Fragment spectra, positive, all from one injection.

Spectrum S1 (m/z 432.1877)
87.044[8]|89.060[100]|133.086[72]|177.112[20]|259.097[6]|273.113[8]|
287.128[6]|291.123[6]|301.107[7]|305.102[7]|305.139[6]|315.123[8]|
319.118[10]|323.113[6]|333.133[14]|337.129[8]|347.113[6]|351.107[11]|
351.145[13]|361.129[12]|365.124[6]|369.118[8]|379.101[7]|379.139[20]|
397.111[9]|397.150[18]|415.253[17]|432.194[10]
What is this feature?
Ion formula probably C19H30NO10+. It comes off at 236 s.
Peak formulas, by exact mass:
- 397.150: C19H25O9+
- 379.139: C19H23O8+
- 369.118: C17H21O9+
- 365.124: C18H21O8+
- 361.129: C19H21O7+
- 351.145: C18H23O7+
- 351.107: C17H19O8+
- 347.113: C18H19O7+
- 337.129: C17H21O7+
- 333.133: C18H21O6+
- 323.113: C16H19O7+
- 319.118: C17H19O6+
- 315.123: C18H19O5+
- 305.139: C17H21O5+
- 305.102: C16H17O6+
- 301.107: C17H17O5+
- 291.123: C16H19O5+
- 287.128: C17H19O4+
- 273.113: C16H17O4+
- 177.112: C8H17O4+
- 133.086: C6H13O3+
- 89.060: C4H9O2+
- 87.044: C4H7O2+

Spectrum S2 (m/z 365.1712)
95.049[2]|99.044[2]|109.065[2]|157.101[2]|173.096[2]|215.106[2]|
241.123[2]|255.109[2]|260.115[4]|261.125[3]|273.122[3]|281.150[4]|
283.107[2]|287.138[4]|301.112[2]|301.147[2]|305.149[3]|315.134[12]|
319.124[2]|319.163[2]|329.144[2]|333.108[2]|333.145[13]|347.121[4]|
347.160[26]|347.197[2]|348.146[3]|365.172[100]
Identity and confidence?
C18H25N2O6+; most likely C18H24N2O6 as [M+H]+. No structure assigned. It comes off at 234 s.
Peak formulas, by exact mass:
- 365.172: C18H25N2O6+ (precursor)
- 347.160: C18H23N2O5+
- 333.145: C17H21N2O5+
- 315.134: C17H19N2O4+
- 305.149: C16H21N2O4+
- 281.150: C14H21N2O4+
- 260.115: C14H16N2O3+•
- 241.123: C16H17O2+
- 173.096: C12H13O+
- 157.101: C12H13+
- 109.065: C7H9O+
- 99.044: C5H7O2+
- 95.049: C6H7O+

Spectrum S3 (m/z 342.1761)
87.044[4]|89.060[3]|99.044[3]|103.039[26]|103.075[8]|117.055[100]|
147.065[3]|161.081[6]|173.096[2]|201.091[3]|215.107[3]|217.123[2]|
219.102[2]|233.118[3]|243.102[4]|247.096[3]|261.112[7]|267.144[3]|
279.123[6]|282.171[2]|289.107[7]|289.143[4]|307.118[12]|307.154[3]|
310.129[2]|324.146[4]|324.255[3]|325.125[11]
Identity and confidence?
[M+NH4]+ of C13H24O9; a weak lead is COC(=O)COCCOCCOCCOCCOCC(=O)O or something close to it. Likely class: Carboxylic acids and derivatives. It comes off at 235 s.
Possible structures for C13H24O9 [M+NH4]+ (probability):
- COC(=O)COCCOCCOCCOCCOCC(=O)O 0.24
- none of these 0.76
Peak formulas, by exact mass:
- 161.081: C7H13O4+
- 117.055: C5H9O3+
- 103.075: C5H11O2+
- 103.039: C4H7O3+
- 87.044: C4H7O2+

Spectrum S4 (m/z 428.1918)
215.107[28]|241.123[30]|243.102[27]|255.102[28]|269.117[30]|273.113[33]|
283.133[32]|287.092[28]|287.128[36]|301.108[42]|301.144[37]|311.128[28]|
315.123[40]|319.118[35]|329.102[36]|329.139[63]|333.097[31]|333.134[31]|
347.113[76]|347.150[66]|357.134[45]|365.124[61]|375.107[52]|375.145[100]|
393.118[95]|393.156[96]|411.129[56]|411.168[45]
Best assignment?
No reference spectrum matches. No confident formula. It comes off at 243 s.

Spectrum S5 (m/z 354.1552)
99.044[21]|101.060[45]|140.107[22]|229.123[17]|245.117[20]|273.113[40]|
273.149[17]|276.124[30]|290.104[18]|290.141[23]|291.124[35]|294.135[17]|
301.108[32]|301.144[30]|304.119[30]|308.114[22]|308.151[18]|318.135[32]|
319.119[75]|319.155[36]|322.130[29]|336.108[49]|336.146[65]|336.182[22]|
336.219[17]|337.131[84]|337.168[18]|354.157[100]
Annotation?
Ion formula C17H24NO7+; adduct and structure open. It comes off at 229 s.

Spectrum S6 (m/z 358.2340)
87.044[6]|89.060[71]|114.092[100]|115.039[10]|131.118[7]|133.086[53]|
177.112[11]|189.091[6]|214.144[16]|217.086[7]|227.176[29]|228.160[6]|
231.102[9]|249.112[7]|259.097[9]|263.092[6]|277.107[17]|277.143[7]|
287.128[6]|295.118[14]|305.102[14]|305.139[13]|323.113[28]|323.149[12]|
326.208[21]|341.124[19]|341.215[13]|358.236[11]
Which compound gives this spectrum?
C17H32N3O5+; most likely C17H31N3O5 as [M+H]+. No structure assigned. It comes off at 228 s.
Peak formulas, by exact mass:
- 358.236: C17H32N3O5+ (precursor)
- 326.208: C16H28N3O4+
- 228.160: C12H22NO3+
- 227.176: C12H23N2O2+
- 214.144: C11H20NO3+
- 189.091: C12H13O2+
- 131.118: C6H15N2O+
- 115.039: C5H7O3+
- 114.092: C6H12NO+
- 87.044: C4H7O2+

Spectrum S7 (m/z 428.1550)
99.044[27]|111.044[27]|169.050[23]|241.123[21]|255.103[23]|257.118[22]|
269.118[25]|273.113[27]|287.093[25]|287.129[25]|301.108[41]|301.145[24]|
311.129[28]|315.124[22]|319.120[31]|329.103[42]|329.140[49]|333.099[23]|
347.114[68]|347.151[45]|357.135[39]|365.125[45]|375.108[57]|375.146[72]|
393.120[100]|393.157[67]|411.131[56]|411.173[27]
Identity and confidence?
C19H26NO10+; most likely C19H22O10 as [M+NH4]+. No structure assigned. It comes off at 223 s.
Peak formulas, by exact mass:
- 393.120: C19H21O9+
- 375.108: C19H19O8+
- 347.114: C18H19O7+
- 329.103: C18H17O6+
- 301.145: C18H21O4+
- 301.108: C17H17O5+
- 287.129: C17H19O4+
- 273.113: C16H17O4+
- 269.118: C17H17O3+
- 257.118: C16H17O3+
- 255.103: C16H15O3+
- 241.123: C16H17O2+
- 169.050: C8H9O4+
- 111.044: C6H7O2+
- 99.044: C5H7O2+

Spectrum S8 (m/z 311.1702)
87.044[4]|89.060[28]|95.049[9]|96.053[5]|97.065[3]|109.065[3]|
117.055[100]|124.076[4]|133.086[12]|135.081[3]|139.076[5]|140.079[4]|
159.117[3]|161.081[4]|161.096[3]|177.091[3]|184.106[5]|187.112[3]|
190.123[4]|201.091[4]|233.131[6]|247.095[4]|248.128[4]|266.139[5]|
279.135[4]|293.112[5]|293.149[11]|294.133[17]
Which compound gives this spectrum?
[M+H]+ of C13H26O8; a weak lead is COC(=O)COCCOCCOCCOCCOCCO or something close to it. It comes off at 225 s.
Possible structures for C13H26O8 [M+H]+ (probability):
- COC(=O)COCCOCCOCCOCCOCCO 0.21
- none of these 0.79
Peak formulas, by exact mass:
- 139.076: C8H11O2+
- 133.086: C6H13O3+
- 117.055: C5H9O3+
- 95.049: C6H7O+
- 89.060: C4H9O2+

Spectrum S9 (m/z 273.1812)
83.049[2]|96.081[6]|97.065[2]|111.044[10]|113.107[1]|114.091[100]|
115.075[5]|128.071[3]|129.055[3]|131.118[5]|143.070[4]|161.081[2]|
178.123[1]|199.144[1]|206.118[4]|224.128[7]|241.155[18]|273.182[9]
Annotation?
C13H25N2O4+; most likely C13H24N2O4 as [M+H]+. No structure assigned. Likely class: Fatty Acyls. It comes off at 233 s.
Possible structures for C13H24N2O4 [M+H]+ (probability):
- NC(=O)CCCCCNC(=O)CCCCCC(=O)O (in silico) 0.07
- COC(=O)CCCCC(=O)NCCCCCC(N)=O (in silico) 0.05
- none of these 0.88
Peak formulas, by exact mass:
- 273.182: C13H25N2O4+ (precursor)
- 241.155: C12H21N2O3+
- 224.128: C12H18NO3+
- 206.118: C12H16NO2+
- 131.118: C6H15N2O+
- 115.075: C6H11O2+
- 114.091: C6H12NO+
- 111.044: C6H7O2+
- 96.081: C6H10N+

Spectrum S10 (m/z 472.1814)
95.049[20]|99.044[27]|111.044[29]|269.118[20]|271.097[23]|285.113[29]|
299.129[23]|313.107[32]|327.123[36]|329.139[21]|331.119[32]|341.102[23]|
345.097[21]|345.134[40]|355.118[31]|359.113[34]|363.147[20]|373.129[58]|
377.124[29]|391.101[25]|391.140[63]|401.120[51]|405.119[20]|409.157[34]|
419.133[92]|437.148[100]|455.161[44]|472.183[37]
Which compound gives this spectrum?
C21H30NO11+; most likely C21H26O11 as [M+NH4]+. No structure assigned. It comes off at 219 s.
Peak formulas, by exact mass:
- 472.183: C21H30NO11+ (precursor)
- 419.133: C21H23O9+
- 405.119: C20H21O9+
- 391.140: C20H23O8+
- 377.124: C19H21O8+
- 373.129: C20H21O7+
- 359.113: C19H19O7+
- 355.118: C20H19O6+
- 345.134: C19H21O6+
- 345.097: C18H17O7+
- 341.102: C19H17O6+
- 331.119: C18H19O6+
- 329.139: C19H21O5+
- 327.123: C19H19O5+
- 313.107: C18H17O5+
- 299.129: C18H19O4+
- 111.044: C6H7O2+
- 99.044: C5H7O2+
- 95.049: C6H7O+

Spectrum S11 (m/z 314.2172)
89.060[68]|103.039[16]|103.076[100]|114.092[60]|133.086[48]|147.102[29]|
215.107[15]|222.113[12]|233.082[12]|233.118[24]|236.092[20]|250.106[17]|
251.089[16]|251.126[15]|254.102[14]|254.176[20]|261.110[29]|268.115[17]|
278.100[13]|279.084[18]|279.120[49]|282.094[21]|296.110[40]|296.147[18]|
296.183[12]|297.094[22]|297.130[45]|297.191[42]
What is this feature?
Ion formula C13H32NO7+; adduct and structure open. Much of the strong signal is not assigned to this ion. It comes off at 222 s.

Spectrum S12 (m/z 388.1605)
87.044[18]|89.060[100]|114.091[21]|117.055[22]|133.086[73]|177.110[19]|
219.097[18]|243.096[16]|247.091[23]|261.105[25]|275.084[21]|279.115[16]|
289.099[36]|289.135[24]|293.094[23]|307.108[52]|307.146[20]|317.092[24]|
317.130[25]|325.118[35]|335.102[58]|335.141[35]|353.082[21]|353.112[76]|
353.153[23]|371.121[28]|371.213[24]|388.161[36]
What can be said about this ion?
Ion formula probably C17H26NO9+. It comes off at 224 s.

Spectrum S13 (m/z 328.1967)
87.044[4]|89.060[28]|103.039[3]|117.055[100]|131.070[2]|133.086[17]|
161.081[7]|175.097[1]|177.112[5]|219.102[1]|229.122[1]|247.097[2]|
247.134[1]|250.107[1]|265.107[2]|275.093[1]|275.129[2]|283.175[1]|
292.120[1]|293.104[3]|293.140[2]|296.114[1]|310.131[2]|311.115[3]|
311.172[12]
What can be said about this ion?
[M+NH4]+ of C13H26O8; a weak lead is COC(=O)COCCOCCOCCOCCOCCO or something close to it. It comes off at 218 s.
Possible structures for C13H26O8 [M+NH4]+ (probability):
- COC(=O)COCCOCCOCCOCCOCCO 0.24
- none of these 0.76
Peak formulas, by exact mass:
- 177.112: C8H17O4+
- 161.081: C7H13O4+
- 133.086: C6H13O3+
- 117.055: C5H9O3+
- 89.060: C4H9O2+

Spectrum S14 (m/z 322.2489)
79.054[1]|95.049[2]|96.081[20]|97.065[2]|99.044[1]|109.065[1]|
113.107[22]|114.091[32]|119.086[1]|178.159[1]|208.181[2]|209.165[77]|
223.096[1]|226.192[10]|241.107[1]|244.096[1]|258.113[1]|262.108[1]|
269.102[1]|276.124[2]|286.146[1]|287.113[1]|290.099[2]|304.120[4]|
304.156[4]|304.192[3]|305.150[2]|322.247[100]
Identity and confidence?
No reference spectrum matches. Candidate ion formulas, none certain: C18H32N3O2+, score 0.48. Low-mass fragments fit 114.091 C6H12NO+, 113.107 C6H13N2+, 96.081 C6H10N+. It comes off at 219 s.

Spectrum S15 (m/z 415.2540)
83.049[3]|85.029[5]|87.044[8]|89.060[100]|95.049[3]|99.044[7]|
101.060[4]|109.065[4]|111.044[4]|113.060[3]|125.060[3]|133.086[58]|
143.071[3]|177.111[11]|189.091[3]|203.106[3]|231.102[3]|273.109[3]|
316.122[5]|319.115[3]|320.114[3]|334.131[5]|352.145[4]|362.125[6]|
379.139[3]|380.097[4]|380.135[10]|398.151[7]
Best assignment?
[M+H]+ of C18H38O10, probably Nonaethylene glycol, OCCOCCOCCOCCOCCOCCOCCOCCOCCO. Likely class: Organooxygen compounds. It comes off at 225 s.
Possible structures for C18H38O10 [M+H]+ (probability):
- Nonaethylene glycol, OCCOCCOCCOCCOCCOCCOCCOCCOCCO 0.85
- none of these 0.15
Peak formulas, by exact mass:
- 177.111: C8H17O4+ (*CCOCCOCCOCCO)
- 133.086: C6H13O3+ (*CCOCCOCCO)
- 111.044: C6H7O2+
- 99.044: C5H7O2+
- 89.060: C4H9O2+ (*CCOCCO)
- 87.044: C4H7O2+
- 85.029: C4H5O2+

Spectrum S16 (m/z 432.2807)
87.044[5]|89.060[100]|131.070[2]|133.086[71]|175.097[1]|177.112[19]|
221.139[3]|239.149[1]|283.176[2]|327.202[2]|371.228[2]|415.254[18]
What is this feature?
[M+NH4]+ of C18H38O10, probably Nonaethylene glycol, OCCOCCOCCOCCOCCOCCOCCOCCOCCO. It comes off at 232 s.
Possible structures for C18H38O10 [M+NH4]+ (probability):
- Nonaethylene glycol, OCCOCCOCCOCCOCCOCCOCCOCCOCCO 0.88
- none of these 0.12
Peak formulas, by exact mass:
- 415.254: C18H39O10+
- 177.112: C8H17O4+ (*CCOCCOCCOCCO)
- 133.086: C6H13O3+ (*CCOCCOCCO)
- 89.060: C4H9O2+ (*CCOCCO)
- 87.044: C4H7O2+

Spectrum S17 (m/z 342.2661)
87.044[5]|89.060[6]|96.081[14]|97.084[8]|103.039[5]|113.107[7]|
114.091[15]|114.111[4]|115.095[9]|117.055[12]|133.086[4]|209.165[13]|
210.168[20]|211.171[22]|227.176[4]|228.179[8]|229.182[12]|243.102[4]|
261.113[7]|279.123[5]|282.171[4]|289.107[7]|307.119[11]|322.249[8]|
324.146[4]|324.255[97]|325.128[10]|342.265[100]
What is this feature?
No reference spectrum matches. No confident formula. Neutral losses: H2O to 324.255. Low-mass fragments fit 117.055 C5H9O3+, 114.091 C6H12NO+, 113.107 C6H13N2+, 103.039 C4H7O3+, 96.081 C6H10N+, 89.060 C4H9O2+. It comes off at 223 s.

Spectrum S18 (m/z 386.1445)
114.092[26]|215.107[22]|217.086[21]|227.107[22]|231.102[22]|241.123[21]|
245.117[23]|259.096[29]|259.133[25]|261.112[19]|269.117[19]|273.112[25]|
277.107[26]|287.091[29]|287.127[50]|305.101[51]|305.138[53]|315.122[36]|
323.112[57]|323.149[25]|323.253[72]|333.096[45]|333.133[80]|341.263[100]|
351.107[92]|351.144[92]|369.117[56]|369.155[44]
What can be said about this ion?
Ion formula C17H24NO9+; adduct and structure open. It comes off at 224 s.

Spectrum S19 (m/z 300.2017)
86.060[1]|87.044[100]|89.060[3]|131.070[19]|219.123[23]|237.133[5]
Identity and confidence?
[M+NH4]+ of C12H26O7; best candidate, uncertain: Hexaethylene glycol, OCCOCCOCCOCCOCCOCCO. It comes off at 221 s.
Possible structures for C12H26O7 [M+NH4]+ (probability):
- Hexaethylene glycol, OCCOCCOCCOCCOCCOCCO 0.61
- none of these 0.39
Peak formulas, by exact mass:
- 237.133: C10H21O6+
- 219.123: C10H19O5+
- 131.070: C6H11O3+
- 87.044: C4H7O2+

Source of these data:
Source given for the study: environmental samples
Mass spectrometer: Q Exactive
Study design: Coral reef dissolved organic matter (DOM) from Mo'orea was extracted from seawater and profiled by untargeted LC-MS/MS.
Setting: coral reef, Mo'orea
Material: seawater DOM (PPL extract)
Method: Q Exactive LC-MS/MS, PPL extract
Project: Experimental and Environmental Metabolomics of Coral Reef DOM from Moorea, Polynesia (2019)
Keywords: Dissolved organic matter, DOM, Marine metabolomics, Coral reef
